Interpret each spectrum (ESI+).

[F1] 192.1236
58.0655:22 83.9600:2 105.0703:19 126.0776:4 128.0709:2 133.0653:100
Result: Ion formula probably C8H18NO4+. The call may need more than this one scan. Retention time: 415 s.

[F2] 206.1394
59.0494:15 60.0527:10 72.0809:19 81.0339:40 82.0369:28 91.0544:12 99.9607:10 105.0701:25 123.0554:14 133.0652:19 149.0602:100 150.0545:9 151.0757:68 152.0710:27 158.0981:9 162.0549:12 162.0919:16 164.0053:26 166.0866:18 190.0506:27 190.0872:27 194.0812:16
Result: By mass alone: 72.0809 C4H10N+, 59.0494 C3H7O+. Retention time: 416 s.

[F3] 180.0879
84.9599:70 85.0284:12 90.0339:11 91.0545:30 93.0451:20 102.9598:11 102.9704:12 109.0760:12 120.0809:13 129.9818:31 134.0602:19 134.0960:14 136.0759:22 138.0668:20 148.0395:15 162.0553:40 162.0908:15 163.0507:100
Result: By mass alone: 138.0668 C6H8N3O+, 136.0759 C8H10NO+, 134.0602 C8H8NO+, 120.0809 C8H10N+, 109.0760 C6H9N2+, 93.0451 C5H5N2+. Retention time: 417 s.

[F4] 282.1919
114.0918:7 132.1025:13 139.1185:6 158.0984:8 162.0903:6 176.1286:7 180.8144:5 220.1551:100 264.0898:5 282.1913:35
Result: Tentatively 2-[2-[bis[2-(2-hydroxyethoxy)ethyl]amino]ethoxy]ethanol, OCCOCCN(CCOCCO)CCOCCO (C12H27NO6, [M+H]+). (p = 0.60). Retention time: 417 s.
Fragment ions: m/z 282.1913 C12H28NO6+ precursor; m/z 220.1551 C10H22NO4+; m/z 176.1286 C8H18NO3+; m/z 132.1025 C6H14NO2+; m/z 114.0918 C6H12NO+
Chance of each structure for C12H27NO6 [M+H]+: 2-[2-[bis[2-(2-hydroxyethoxy)ethyl]amino]ethoxy]ethanol, OCCOCCN(CCOCCO)CCOCCO, p=0.60; 1-[1-[bis[1-(1-hydroxyethoxy)ethyl]amino]ethoxy]ethanol, CC(O)OC(C)N(C(C)OC(C)O)C(C)OC(C)O, p=0.06; not listed, p=0.34

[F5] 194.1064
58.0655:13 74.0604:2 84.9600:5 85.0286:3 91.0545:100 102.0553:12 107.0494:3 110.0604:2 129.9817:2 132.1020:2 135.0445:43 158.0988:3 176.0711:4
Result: By mass alone: 58.0655 C3H8N+. Retention time: 418 s.

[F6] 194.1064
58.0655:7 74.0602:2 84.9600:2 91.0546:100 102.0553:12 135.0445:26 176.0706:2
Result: By mass alone: 58.0655 C3H8N+. Retention time: 422 s.

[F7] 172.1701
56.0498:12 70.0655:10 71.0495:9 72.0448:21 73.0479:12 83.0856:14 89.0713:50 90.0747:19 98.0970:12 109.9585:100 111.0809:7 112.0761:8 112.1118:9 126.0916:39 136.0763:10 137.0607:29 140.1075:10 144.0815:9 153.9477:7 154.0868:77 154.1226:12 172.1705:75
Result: C10H22NO+; most likely C10H21NO as [M+H]+. No structure assigned. Retention time: 423 s.

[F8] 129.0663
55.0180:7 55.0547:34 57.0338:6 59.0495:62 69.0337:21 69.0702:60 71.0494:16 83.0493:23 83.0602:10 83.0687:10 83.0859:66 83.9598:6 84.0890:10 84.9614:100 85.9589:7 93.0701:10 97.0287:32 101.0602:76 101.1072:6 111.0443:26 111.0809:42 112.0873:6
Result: The ion is C5H9N2O2+. Retention time: 423 s.

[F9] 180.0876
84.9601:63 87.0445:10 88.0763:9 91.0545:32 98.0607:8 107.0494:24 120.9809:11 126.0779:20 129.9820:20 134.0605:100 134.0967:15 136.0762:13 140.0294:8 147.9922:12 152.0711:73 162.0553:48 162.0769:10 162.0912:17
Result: Losses from the precursor: H2O to 162.0769. By mass alone: 162.0769 C6H12NO4+, 88.0763 C4H10NO+, 87.0445 C4H7O2+. Retention time: 423 s.

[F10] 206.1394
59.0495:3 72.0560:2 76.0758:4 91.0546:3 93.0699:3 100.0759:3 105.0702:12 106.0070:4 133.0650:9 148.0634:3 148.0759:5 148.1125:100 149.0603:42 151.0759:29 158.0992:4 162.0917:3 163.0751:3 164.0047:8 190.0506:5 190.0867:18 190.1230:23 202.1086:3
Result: Not annotated. Retention time: 423 s.

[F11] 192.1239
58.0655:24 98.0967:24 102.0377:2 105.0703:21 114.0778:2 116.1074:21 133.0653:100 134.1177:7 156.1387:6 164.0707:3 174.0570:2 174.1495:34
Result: Ion formula probably C8H18NO4+. The call may need more than this one scan. Retention time: 423 s.

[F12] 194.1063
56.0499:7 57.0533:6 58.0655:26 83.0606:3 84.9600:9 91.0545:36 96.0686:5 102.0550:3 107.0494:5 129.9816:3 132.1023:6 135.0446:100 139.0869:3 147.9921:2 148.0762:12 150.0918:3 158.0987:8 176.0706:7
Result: By mass alone: 58.0655 C3H8N+, 56.0499 C3H6N+. Retention time: 426 s.

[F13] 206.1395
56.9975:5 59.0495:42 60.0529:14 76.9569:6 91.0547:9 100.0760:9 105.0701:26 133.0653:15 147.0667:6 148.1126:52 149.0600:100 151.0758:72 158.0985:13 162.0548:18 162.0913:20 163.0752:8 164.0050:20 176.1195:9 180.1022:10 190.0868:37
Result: By mass alone: 147.0667 C7H7N4+, 100.0760 C5H10NO+, 59.0495 C3H7O+. Retention time: 427 s.

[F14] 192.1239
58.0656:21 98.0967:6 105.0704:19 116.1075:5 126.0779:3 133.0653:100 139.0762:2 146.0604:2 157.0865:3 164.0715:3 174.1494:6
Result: By mass alone: 116.1075 C6H14NO+, 98.0967 C6H12N+, 58.0656 C3H8N+. Retention time: 427 s.

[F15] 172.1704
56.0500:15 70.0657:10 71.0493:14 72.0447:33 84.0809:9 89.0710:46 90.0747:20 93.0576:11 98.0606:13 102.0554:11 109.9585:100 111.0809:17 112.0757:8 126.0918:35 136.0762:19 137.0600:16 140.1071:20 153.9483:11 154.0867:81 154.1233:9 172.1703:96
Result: C10H22NO+; most likely C10H21NO as [M+H]+. No structure assigned. Retention time: 427 s.

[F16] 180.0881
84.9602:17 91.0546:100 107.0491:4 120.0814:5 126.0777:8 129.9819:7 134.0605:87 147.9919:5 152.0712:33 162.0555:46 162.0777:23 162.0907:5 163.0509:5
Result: Losses from the precursor: H2O to 162.0777. By mass alone: 162.0777 C7H8N5+, 152.0712 C8H10NO2+. Retention time: 428 s.

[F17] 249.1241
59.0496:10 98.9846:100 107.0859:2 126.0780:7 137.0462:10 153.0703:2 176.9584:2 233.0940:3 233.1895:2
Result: By mass alone: 59.0496 C3H7O+. Retention time: 430 s.

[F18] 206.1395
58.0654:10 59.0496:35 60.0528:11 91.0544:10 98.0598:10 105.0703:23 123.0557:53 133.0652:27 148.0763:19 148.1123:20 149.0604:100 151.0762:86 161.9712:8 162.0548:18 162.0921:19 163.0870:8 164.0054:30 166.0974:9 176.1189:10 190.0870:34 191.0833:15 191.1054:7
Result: By mass alone: 59.0496 C3H7O+, 58.0654 C3H8N+. Retention time: 431 s.

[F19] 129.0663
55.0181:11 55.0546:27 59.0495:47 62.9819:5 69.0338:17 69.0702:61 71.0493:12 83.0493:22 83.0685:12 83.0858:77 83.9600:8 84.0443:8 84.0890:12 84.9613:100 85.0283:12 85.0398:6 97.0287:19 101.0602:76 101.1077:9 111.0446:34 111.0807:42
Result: The ion is C5H9N2O2+. Retention time: 431 s.

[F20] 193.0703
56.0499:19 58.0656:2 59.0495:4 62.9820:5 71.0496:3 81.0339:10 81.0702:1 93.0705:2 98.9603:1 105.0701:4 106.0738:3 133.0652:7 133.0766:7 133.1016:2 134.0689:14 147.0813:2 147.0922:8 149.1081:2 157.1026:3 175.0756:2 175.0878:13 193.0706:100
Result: By mass alone: 133.1016 C10H13+, 105.0701 C8H9+, 93.0705 C7H9+, 81.0702 C6H9+, 81.0339 C5H5O+, 71.0496 C4H7O+, 59.0495 C3H7O+, 58.0656 C3H8N+, 56.0499 C3H6N+. Retention time: 431 s.

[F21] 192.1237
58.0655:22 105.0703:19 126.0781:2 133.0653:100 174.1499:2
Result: Ion formula probably C8H18NO4+. The call may need more than this one scan. Retention time: 432 s.

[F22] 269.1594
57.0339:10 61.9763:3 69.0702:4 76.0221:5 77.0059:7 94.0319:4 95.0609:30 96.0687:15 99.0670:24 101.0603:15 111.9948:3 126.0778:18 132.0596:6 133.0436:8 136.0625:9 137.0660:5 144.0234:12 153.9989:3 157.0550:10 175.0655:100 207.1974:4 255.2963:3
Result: Ion formula probably C11H25O7+. This scan alone may not settle the call. Some main peaks are unassigned, so the spectrum may be mixed. Retention time: 432 s.

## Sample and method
MS platform: Q Exactive
Preparation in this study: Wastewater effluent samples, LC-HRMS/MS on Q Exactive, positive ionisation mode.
Material: wastewater effluent
Method: positive mode LC-MS/MS Q Exactive
Project: Retrospective Non-target Analysis to Support Regulatory Water Monitoring of Swiss Wastewater
Repository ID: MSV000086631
